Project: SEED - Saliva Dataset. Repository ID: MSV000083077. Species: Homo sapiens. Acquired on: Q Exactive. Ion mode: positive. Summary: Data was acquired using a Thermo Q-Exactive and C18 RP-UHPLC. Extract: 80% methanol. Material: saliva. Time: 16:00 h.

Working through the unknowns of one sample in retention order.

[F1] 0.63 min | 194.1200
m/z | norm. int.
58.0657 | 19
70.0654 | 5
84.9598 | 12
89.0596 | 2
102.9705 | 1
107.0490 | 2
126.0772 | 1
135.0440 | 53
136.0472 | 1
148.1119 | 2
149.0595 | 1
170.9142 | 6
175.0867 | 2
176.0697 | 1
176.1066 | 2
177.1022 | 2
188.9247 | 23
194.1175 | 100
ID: C11H16NO2+; most likely C11H15NO2 as [M+H]+. No structure assigned. Confidence 0.87.
Structure candidates for C11H15NO2 [M+H]+, most likely first: Butyl 4-aminobenzoate, CCCCOC(=O)c1ccc(N)cc1, p=0.29 | pentyl pyridine-4-carboxylate, CCCCCOC(=O)c1ccncc1, p=0.07 | something else, p=0.64
Annotated peaks: 194.1175: C11H16NO2+ (precursor) | 176.1066: C11H14NO+ (loss of H2O) | 135.0440: C8H7O2+ (loss of C3H9N) | 107.0490: C7H7O+ (loss of C4H9NO) | 70.0654: C4H8N+ (loss of C7H8O2) | 58.0657: C3H8N+ (loss of C8H8O2)

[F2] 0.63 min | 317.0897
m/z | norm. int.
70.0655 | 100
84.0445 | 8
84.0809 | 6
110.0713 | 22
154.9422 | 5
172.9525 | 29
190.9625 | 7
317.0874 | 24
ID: Ion formula probably C14H18KN2O4+. Another ion of the same compound would help confirm this. Confidence 0.72.
Annotated peaks: 317.0874: C14H18KN2O4+ (precursor) | 84.0809: C5H10N+ | 84.0445: C4H6NO+ | 70.0655: C4H8N+

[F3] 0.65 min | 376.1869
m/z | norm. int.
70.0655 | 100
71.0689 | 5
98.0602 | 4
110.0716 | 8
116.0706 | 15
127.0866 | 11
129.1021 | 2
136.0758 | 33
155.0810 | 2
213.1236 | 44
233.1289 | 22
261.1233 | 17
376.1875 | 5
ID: [M+H]+ of C19H25N3O5; probably Tyr-Pro-Pro, NC(Cc1ccc(O)cc1)C(=O)N1CCCC1C(=O)N1CCCC1C(=O)O or a near isomer. Class: Polypeptides. Confidence 0.75.
Structure candidates for C19H25N3O5 [M+H]+, most likely first: Tyr-Pro-Pro, NC(Cc1ccc(O)cc1)C(=O)N1CCCC1C(=O)N1CCCC1C(=O)O, p=0.75 | something else, p=0.25
Annotated peaks: 376.1875: C19H26N3O5+ (precursor) | 261.1233: C14H17N2O3+ (loss of C5H9NO2) | 233.1289: C13H17N2O2+ (loss of C6H9NO3) | 213.1236: C10H17N2O3+ (loss of C9H9NO2) | 136.0758: C8H10NO+ | 127.0866: C6H11N2O+ | 116.0706: C5H10NO2+ | 110.0716: C5H8N3+ | 98.0602: C5H8NO+ | 70.0655: C4H8N+

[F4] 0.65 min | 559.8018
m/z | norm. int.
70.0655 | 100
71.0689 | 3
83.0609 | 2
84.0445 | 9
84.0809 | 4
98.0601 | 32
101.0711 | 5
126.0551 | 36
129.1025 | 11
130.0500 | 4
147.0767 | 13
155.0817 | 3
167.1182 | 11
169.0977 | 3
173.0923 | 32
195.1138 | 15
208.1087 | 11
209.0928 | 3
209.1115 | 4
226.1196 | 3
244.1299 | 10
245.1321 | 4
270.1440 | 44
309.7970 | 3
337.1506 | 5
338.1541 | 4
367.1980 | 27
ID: Small ions: 173.0923 C7H13N2O3+, 167.1182 C9H15N2O+, 147.0767 C5H11N2O3+, 129.1025 C6H13N2O+, 126.0551 C6H8NO2+, 101.0711 C4H9N2O+, 98.0601 C5H8NO+, 84.0445 C4H6NO+, 70.0655 C4H8N+. Formula: undetermined. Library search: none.

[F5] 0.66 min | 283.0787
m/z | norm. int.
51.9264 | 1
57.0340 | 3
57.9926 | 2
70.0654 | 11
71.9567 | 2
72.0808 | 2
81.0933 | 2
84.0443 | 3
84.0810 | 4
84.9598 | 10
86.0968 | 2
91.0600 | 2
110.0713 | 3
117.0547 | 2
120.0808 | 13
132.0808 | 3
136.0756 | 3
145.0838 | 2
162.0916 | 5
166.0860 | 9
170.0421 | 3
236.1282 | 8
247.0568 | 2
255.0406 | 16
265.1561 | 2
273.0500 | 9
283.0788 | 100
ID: Precursor loses 2 H2O to 247.0568. Small ions: 132.0808 C9H10N+, 120.0808 C8H10N+, 117.0547 C5H9O3+, 110.0713 C5H8N3+, 84.0443 C4H6NO+, 72.0808 C4H10N+, 70.0654 C4H8N+, 57.0340 C3H5O+. Formula: undetermined. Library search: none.

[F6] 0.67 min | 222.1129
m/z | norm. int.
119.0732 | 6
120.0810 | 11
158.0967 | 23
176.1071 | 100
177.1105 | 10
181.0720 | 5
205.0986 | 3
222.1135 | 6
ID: Tentatively 2-(2-oxopropylamino)-3-phenylpropanoic acid, CC(=O)CNC(Cc1ccccc1)C(=O)O (C12H15NO3, [M+H]+). Confidence 0.55.
Structure candidates for C12H15NO3 [M+H]+, most likely first: 2-(2-oxopropylamino)-3-phenylpropanoic acid, CC(=O)CNC(Cc1ccccc1)C(=O)O, p=0.55 | something else, p=0.45
Annotated peaks: 222.1135: C12H16NO3+ (precursor) | 176.1071: C11H14NO+ (loss of CH2O2) | 158.0967: C11H12N+ (loss of CH2O2 + H2O) | 120.0810: C8H10N+ (loss of C4H6O3)

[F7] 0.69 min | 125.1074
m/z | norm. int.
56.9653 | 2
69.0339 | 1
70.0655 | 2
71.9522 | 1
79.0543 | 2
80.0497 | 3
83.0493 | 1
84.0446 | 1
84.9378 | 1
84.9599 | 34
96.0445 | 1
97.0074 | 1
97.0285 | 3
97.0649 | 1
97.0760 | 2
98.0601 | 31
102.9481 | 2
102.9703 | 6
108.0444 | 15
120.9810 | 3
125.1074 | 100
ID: Composition C7H13N2+; not identified further. This scan alone may not settle the call.

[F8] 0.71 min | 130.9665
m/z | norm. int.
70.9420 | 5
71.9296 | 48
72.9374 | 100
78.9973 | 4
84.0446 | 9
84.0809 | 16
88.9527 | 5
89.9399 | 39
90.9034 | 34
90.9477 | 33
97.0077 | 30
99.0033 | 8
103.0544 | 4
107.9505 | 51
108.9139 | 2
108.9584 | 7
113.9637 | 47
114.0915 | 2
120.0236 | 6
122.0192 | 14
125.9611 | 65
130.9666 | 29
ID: Reads as iron adduct ion (FeC2H5NO2+). Confidence 0.97.

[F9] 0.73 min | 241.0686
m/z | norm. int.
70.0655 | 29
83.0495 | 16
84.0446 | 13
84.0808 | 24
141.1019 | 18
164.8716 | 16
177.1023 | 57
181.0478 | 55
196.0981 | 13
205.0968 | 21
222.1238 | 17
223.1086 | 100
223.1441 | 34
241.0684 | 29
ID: Precursor loses C2H4O2 to 181.0478. Small ions: 84.0446 C4H6NO+, 83.0495 C5H7O+, 70.0655 C4H8N+. Formula: undetermined. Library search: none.

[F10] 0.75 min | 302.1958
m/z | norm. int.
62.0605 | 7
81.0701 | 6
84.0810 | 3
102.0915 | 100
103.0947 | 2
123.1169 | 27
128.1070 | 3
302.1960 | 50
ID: Tentatively CC1(C)CC(OC(=O)CCC(=O)O)CC(C)(C)N1CCO (C15H27NO5, [M+H]+). Confidence 0.66.
Structure candidates for C15H27NO5 [M+H]+, most likely first: CC1(C)CC(OC(=O)CCC(=O)O)CC(C)(C)N1CCO, p=0.66 | CC1(C)CC(O)CC(C)(C)N1CCOC(=O)CCC(=O)O, p=0.05 | CCON1C(C)(C)CC(OC(=O)CCC(=O)O)CC1(C)C, p=0.04 | CC(O)N1C(C)(C)CC(OC(=O)CCC(=O)O)CC1(C)C, p=0.03 | something else, p=0.22
Annotated peaks: 302.1960: C15H28NO5+ (precursor) | 123.1169: C9H15+ (loss of C6H13NO5) | 102.0915: C5H12NO+ | 81.0701: C6H9+ | 62.0605: C2H8NO+

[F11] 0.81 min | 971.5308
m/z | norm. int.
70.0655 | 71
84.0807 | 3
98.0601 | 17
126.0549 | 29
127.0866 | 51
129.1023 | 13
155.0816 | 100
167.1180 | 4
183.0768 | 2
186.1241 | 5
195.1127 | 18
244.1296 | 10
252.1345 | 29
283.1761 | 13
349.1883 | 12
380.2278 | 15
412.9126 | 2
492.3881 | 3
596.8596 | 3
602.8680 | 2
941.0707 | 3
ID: Ion formula probably C45H71N12O12+. Class: Polypeptides. Confidence 0.70.
Structure candidates for C45H70N12O12 [M+H]+, most likely first: NCCCCC(NC(=O)CNC(=O)C1CCCN1C(=O)C1CCCN1C(=O)C1CCCN1C(=O)C1CCCN1C(=O)C1CCCN1C(=O)CN)C(=O)N1CCCC1C(=O)NC(CCC(N)=O)C(=O)O (in silico), p=0.11 | something else, p=0.89
Annotated peaks: 380.2278: C17H34NO8+ | 252.1345: C12H18N3O3+ | 244.1296: C10H18N3O4+ | 195.1127: C10H15N2O2+ | 186.1241: C8H16N3O2+ | 167.1180: C9H15N2O+ | 155.0816: C7H11N2O2+ | 129.1023: C6H13N2O+ | 127.0866: C6H11N2O+ | 126.0549: C6H8NO2+ | 98.0601: C5H8NO+ | 70.0655: C4H8N+

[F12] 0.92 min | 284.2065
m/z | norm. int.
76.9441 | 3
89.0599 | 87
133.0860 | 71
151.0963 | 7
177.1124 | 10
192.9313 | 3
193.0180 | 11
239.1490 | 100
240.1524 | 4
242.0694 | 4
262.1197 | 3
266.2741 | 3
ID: Tentatively 3,6,9,12,15-Pentaoxaheptadecan-1-ol, CCOCCOCCOCCOCCOCCO (C12H26O6, [M+NH4]+). Class: Organooxygen compounds. Confidence 0.54.
Structure candidates for C12H26O6 [M+NH4]+, most likely first: 3,6,9,12,15-Pentaoxaheptadecan-1-ol, CCOCCOCCOCCOCCOCCO, p=0.54 | something else, p=0.46
Annotated peaks: 239.1490: C10H23O6+ (loss of C2H7N) | 151.0963: C6H15O4+ (loss of C6H15NO2) | 133.0860: C6H13O3+ (loss of C6H17NO3) | 89.0599: C4H9O2+ (loss of C8H21NO4)

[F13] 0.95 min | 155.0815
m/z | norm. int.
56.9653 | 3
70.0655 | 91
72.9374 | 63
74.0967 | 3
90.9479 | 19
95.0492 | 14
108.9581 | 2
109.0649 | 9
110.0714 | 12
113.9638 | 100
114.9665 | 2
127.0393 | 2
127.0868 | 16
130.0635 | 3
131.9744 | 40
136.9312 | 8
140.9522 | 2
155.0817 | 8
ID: Composition C7H11N2O2+; not identified further. Some main peaks are unassigned, so the spectrum may be mixed.

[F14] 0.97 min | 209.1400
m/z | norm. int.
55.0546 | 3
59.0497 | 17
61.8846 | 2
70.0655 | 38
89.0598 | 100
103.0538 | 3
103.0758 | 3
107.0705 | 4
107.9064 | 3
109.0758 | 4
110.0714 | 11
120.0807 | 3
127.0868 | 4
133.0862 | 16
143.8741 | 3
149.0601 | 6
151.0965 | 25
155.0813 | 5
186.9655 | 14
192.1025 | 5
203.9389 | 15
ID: Small ions: 133.0862 C6H13O3+, 110.0714 C5H8N3+, 89.0598 C4H9O2+, 70.0655 C4H8N+, 59.0497 C3H7O+. Formula: undetermined. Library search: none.

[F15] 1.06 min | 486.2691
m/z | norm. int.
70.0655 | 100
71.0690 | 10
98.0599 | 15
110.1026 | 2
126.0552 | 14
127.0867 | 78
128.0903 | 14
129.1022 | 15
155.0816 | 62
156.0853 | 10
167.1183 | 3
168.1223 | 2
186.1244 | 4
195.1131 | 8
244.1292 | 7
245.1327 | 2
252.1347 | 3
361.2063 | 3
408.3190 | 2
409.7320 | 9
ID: Small ions: 155.0816 C7H11N2O2+, 129.1022 C6H13N2O+, 127.0867 C6H11N2O+, 126.0552 C6H8NO2+, 70.0655 C4H8N+. Formula: undetermined. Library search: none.

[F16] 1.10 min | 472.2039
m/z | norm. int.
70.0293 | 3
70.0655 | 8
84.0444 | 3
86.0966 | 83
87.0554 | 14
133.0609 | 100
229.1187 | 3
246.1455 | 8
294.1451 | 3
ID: Ion formula probably C19H30N5O9+. Confidence 0.61.
Structure candidates for C19H29N5O9 [M+H]+, most likely first: CC(C)CC(NC(=O)C(CC(=O)O)NC(=O)C1CCC(=O)N1)C(=O)NC(CC(N)=O)C(=O)O (in silico), p=0.15 | something else, p=0.85
Annotated peaks: 246.1455: C10H20N3O4+ | 133.0609: C4H9N2O3+ | 87.0554: C3H7N2O+ | 86.0966: C5H12N+ | 70.0655: C4H8N+
